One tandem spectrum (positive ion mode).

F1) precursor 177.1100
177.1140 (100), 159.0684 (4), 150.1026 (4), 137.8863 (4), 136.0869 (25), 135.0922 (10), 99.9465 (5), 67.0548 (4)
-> Unknown. RT = 5.6 min

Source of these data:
Instrument: Q Exactive
Sample: method: C18 reverse phase, positive mode, Q Exactive; run type: blank
Project: ONR Primary - Stool
